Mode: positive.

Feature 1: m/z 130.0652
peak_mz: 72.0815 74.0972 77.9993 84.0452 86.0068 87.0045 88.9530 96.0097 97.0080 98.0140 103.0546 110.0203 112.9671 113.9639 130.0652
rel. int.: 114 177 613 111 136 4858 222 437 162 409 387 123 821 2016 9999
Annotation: Best ion formula, uncertain: C9H8N+. Possibly formed in the source. Elutes at 9.4 min.

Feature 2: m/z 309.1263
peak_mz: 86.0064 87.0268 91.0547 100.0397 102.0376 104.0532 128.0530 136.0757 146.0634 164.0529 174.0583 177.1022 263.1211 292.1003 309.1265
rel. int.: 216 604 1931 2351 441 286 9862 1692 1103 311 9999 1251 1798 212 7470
ann: - [C4H7S+] [C7H7+ benzyl/tropylium] [C4H6NO2+] [C4H8NS+] - [C6H10NS+] [C8H10NO+] [C6H12NOS+] - [C7H12NO2S+] [C10H13N2O+] - - [C15H21N2O3S+ (precursor)]
Annotation: Likely benzylpenilloic acid, CC1(C)SC(CNC(=O)Cc2ccccc2)NC1C(=O)O (C15H20N2O3S, [M+H]+). Class: Carboxylic acids and derivatives. (p = 0.79). Elutes at 9.1 min.
Candidates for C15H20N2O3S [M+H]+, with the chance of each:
  benzylpenilloic acid, CC1(C)SC(CNC(=O)Cc2ccccc2)NC1C(=O)O, p=79%
  none of these, p=21%

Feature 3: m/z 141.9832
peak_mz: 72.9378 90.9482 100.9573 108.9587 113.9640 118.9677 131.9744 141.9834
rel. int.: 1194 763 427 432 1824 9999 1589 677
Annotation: Likely inorganic or metal-containing ion. (p = 0.80). Elutes at 9.4 min.

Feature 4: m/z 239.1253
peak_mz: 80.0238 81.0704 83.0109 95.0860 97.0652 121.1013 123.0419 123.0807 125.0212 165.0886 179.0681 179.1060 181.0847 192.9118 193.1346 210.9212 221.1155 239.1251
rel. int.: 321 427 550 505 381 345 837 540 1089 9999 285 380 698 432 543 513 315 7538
ann: - [C6H9+] [C2H4NaO2+] [C7H11+] - - [C5H8NaO2+] [C8H11O+] [C4H6NaO3+] [C8H14NaO2+ (C3H6O2 lost)] - - [C8H14NaO3+ (C3H6O lost)] - - - - [C11H20NaO4+ (precursor)]
Annotation: Ion C11H20NaO4+, likely [M+Na]+ of C11H20O4; structure open. A better scan would help confirm this. (p = 0.77). Elutes at 9.3 min.

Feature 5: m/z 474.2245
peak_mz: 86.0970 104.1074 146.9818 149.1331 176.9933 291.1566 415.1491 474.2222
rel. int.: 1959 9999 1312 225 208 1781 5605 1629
ann: [C5H12N+] [C5H14NO+] [C2H5NaO4P+] - - - - [C20H38NNaO8P+ (precursor)]
Annotation: Tentatively the lipid LPC 12:2;O (C20H38NO8P, [M+Na]+). (p = 0.74). Elutes at 9.1 min.

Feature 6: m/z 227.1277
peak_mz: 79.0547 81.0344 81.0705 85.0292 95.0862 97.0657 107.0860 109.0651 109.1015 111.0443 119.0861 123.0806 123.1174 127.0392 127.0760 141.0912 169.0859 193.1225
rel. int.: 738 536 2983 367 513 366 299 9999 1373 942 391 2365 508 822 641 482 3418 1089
ann: [C6H7+] [C5H5O+] [C6H9+] - [C7H11+] - - [C7H9O+] [C8H13+] [C6H7O2+] - [C8H11O+] [C9H15+] [C6H7O3+] [C7H11O2+] [C8H13O2+ (C4H6O2 lost)] [C9H13O3+ (C3H6O lost)] -
Annotation: Ion C12H19O4+, likely [M+H]+ of C12H18O4; structure open. (p = 0.83). Elutes at 9.3 min.

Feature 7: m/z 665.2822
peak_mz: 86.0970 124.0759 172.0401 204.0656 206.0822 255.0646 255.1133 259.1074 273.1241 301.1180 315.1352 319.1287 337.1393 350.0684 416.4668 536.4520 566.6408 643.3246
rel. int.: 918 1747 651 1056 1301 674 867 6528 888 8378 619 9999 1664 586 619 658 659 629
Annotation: Small ions: 124.0759 C7H10NO+, 86.0970 C5H12N+. Formula: undetermined. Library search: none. Elutes at 8.9 min.

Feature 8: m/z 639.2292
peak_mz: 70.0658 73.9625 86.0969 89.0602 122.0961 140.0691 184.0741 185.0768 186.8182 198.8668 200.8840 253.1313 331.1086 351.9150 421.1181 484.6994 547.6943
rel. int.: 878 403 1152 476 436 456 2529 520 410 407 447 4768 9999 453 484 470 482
ann: [C4H8N+] - [C5H12N+] - [C8H12N+] [C5H11NNaO2+] [C10H11NNaO+] - - - - - - - - - -
Annotation: Tentatively benzylpenilloic acid, CC1(C)SC(CNC(=O)Cc2ccccc2)NC1C(=O)O (C15H20N2O3S, [2M+Na]+). This ion alone may not settle the call. (p = 0.60). Elutes at 9.2 min.

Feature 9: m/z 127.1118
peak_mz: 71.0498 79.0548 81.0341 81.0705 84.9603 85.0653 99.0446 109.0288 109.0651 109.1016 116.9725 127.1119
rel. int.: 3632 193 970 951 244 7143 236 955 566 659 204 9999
ann: [C4H7O+ (C4H8 lost)] - - [C6H9+ (C2H6O lost)] - [C5H9O+ (C3H6 lost)] - - - [C8H13+ (H2O lost)] - [C8H15O+ (precursor)]
Annotation: Ion C8H15O+, likely [M+H]+ of C8H14O; structure open. (p = 0.72). Elutes at 9.2 min.
Candidates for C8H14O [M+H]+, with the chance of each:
  Oct-1-en-3-one, C=CC(=O)CCCCC, p=8%
  6-Methyl-2-hepten-4-one, CC=CC(=O)CC(C)C, p=6%
  2-Octen-4-one, CC=CC(=O)CCCC, p=3%
  none of these, p=83%

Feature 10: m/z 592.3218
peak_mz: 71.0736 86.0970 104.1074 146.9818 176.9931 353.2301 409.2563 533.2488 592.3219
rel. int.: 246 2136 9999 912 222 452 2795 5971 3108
ann: - [C5H12N+] [C5H14NO+] [C2H5NaO4P+] - [C18H34NaO5+] [C21H38NaO6+] [C23H43NaO10P+ (C3H9N lost)] [C26H52NNaO10P+ (precursor)]
Annotation: Best ion formula, uncertain: C26H52NNaO10P+. Class: Glycerophospholipids. (p = 0.69). Elutes at 9.0 min.

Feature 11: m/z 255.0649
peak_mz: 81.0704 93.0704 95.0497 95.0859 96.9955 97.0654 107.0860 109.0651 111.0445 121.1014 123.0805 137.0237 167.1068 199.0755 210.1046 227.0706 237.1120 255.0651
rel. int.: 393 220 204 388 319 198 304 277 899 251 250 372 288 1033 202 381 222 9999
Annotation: Losses from the precursor: CO to 227.0706. Small ions: 111.0445 C6H7O2+, 109.0651 C7H9O+, 97.0654 C6H9O+, 95.0859 C7H11+, 95.0497 C6H7O+, 93.0704 C7H9+, 81.0704 C6H9+. Formula: undetermined. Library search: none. Elutes at 9.0 min.

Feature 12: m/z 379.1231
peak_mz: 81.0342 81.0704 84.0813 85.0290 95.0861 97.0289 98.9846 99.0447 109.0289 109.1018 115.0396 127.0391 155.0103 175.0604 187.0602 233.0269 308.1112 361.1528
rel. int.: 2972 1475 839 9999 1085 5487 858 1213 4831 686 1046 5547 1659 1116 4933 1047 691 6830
ann: [C5H5O+] [C6H9+] - [C4H5O2+] [C7H11+] [C5H5O2+] - [C5H7O2+] [C6H5O2+] [C8H13+] [C5H7O3+] [C6H7O3+] - [C7H11O5+] [C8H11O5+] - - -
Annotation: Best ion formula, uncertain: C15H23O11+. (p = 0.84). Elutes at 9.4 min.

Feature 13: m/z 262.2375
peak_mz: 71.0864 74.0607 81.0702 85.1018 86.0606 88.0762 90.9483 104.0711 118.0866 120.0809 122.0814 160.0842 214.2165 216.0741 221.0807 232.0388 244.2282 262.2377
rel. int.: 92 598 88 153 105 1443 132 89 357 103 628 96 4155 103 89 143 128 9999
ann: - [C3H8NO+] - - - [C4H10NO+] - - [C5H12NO2+] - [C4H12NO3+] - [C13H28NO+ (CH4O2 lost)] - - - - [C14H32NO3+ (precursor)]
Annotation: Ion C14H32NO3+, likely [M+H]+ of C14H31NO3; structure open. (p = 0.79). Elutes at 9.1 min.
Candidates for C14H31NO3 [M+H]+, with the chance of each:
  N,N-bis(2-hydroxyethyl)decan-1-amine oxide, CCCCCCCCCC[N+]([O-])(CCO)CCO, p=35%
  none of these, p=65%

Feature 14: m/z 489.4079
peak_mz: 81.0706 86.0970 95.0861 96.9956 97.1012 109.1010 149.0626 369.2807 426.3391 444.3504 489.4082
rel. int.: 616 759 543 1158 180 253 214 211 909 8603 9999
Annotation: Small ions: 95.0861 C7H11+, 86.0970 C5H12N+, 81.0706 C6H9+. Formula: undetermined. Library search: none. Elutes at 9.4 min.

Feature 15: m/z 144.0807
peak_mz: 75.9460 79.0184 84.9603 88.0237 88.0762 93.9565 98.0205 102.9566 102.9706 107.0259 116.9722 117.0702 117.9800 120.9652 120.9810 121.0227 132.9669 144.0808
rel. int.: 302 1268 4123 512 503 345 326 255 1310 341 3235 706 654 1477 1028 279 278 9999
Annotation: Best ion formula, uncertain: C10H10N+. Some main peaks are unassigned, so the spectrum may be mixed. Elutes at 9.4 min.

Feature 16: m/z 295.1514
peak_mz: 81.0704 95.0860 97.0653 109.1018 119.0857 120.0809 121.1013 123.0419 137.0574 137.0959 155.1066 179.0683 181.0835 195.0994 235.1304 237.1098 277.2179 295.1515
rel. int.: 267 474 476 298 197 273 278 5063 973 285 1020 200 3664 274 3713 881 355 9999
ann: [C6H9+] [C7H11+] [C6H9O+] [C8H13+] - - [C9H13+] [C5H8NaO2+] [C6H10NaO2+] [C9H13O+] [C9H15O2+] - [C8H14NaO3+] [C9H16NaO3+] [C12H20NaO3+ (C2H4O2 lost)] [C11H18NaO4+ (C3H6O lost)] - [C14H24NaO5+ (precursor)]
Annotation: Ion C14H24NaO5+, likely [M+Na]+ of C14H24O5; structure open. (p = 0.72). Elutes at 9.3 min.

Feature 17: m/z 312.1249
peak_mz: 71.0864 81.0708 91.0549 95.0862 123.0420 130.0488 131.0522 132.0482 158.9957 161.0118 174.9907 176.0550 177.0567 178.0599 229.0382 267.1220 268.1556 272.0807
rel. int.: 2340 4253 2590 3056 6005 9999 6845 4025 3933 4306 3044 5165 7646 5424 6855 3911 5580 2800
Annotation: Small ions: 95.0862 C7H11+, 91.0549 C7H7+. Often a marker: 91.0549 (benzyl or tropylium); isomers are possible. Formula: undetermined. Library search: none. Elutes at 9.2 min.

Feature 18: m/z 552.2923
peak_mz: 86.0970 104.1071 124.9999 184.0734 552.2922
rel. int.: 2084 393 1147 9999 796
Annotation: Small ions: 86.0970 C5H12N+. Ranked ion formulas (unconfirmed): C25H47NO10P+ (94% of fragment height); C30H43NNaO7+ (94% of fragment height). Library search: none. Elutes at 9.3 min.

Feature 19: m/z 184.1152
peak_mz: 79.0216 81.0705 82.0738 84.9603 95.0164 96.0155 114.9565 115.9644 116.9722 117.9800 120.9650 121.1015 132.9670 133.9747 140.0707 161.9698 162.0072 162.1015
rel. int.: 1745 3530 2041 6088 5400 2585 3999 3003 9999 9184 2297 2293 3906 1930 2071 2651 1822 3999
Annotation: Small ions: 121.1015 C9H13+, 81.0705 C6H9+. Formula: undetermined. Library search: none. Elutes at 9.4 min.

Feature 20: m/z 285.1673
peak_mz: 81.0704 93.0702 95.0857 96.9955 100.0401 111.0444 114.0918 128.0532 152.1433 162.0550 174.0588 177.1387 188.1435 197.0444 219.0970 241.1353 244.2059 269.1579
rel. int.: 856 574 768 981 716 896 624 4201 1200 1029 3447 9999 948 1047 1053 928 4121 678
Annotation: Small ions: 114.0918 C6H12NO+, 95.0857 C7H11+, 93.0702 C7H9+, 81.0704 C6H9+. Formula: undetermined. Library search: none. Elutes at 9.2 min.

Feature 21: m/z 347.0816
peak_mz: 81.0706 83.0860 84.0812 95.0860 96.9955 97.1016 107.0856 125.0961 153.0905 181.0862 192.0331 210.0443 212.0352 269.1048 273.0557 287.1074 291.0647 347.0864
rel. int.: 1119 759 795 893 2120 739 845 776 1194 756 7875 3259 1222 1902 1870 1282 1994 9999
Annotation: Small ions: 125.0961 C8H13O+, 107.0856 C8H11+, 97.1016 C7H13+, 95.0860 C7H11+, 84.0812 C5H10N+, 83.0860 C6H11+, 81.0706 C6H9+. Formula: undetermined. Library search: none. Elutes at 9.2 min.

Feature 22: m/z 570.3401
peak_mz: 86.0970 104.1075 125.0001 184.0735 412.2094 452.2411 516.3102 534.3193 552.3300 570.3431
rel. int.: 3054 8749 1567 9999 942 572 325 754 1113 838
ann: [C5H12N+] [C5H14NO+] [C2H6O4P+] [C5H15NO4P+] - [C20H39NO8P+] - [C26H49NO8P+ (2 H2O lost)] [C26H51NO9P+ (H2O lost)] [C26H53NO10P+ (precursor)]
Annotation: Tentatively the lipid LPC 18:1;O3 (C26H52NO10P, [M+H]+). (p = 0.95). Elutes at 9.0 min.

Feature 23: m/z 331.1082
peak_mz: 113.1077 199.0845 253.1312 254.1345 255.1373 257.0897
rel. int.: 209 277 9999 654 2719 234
ann: - - [C14H18N2NaO+ (CH2O2S lost)] - - -
Annotation: Likely benzylpenilloic acid, CC1(C)SC(CNC(=O)Cc2ccccc2)NC1C(=O)O (C15H20N2O3S, [M+Na]+). Class: Carboxylic acids and derivatives. This ion alone may not settle the call. (p = 0.74). Elutes at 9.1 min.

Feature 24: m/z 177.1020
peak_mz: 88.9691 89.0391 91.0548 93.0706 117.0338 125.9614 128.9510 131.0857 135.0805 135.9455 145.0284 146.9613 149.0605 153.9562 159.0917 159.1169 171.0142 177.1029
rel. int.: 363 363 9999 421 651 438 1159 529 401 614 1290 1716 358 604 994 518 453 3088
ann: - - [C7H7+ (C3H6N2O lost)] [C7H9+ (C3H4N2O lost)] [C8H5O+ (C2H8N2 lost)] - - - [C9H11O+ (CH2N2 lost)] - - - - - [C10H11N2+ (H2O lost)] - - [C10H13N2O+ (precursor)]
Annotation: Ion C10H13N2O+, likely [M+H]+ of C10H12N2O; structure open. (p = 0.86). Elutes at 9.1 min.

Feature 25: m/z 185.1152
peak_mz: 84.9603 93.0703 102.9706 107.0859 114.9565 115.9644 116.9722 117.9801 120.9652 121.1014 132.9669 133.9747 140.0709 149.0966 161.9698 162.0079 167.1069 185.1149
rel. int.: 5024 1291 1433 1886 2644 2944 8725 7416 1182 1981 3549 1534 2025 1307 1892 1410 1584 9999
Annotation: Small ions: 140.0709 C7H10NO2+. Formula: undetermined. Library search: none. Elutes at 9.0 min.

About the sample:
Species named by the depositors: Streptomyces
MS platform: Q Exactive
Title: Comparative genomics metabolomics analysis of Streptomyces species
